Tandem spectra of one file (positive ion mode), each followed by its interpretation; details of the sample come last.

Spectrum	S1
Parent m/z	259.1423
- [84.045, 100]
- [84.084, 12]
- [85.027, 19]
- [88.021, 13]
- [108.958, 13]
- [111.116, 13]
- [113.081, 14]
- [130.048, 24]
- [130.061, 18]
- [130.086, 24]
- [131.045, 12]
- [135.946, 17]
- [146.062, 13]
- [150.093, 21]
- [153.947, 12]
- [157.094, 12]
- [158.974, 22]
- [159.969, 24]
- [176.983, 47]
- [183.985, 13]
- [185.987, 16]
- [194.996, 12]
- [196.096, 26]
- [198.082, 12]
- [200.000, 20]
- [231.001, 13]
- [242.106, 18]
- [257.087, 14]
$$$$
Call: Precursor loses C6H10O4 to 113.081. By mass alone: 113.081 C4H9N4+, 111.116 C8H15+. Retention time: 285 s.

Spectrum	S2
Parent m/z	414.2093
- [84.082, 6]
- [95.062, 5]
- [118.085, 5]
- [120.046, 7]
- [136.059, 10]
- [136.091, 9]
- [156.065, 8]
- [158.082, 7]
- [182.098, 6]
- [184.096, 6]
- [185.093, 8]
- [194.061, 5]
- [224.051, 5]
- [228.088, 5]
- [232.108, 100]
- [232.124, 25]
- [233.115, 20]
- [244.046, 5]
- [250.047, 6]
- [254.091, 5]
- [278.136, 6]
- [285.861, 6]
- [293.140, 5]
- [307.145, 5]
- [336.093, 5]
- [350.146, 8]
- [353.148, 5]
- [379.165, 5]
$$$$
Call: By mass alone: 118.085 C5H12NO2+, 84.082 C5H10N+. Formula candidates: C19H32N3O5S+ 0.12. Retention time: 284 s.

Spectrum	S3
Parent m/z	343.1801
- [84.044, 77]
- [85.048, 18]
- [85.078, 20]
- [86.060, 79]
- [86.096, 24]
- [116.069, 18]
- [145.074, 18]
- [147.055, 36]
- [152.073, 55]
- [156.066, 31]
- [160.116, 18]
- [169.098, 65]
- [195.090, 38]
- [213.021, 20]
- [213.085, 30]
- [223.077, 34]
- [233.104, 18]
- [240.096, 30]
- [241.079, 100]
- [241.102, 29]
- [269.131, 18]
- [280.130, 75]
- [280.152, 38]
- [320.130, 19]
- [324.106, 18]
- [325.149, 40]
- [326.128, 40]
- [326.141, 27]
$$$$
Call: By mass alone: 116.069 C5H10NO2+, 86.096 C5H12N+, 86.060 C4H8NO+, 85.078 C4H9N2+. Possible markers: 86.096 (leucine or isoleucine immonium). Retention time: 279 s.
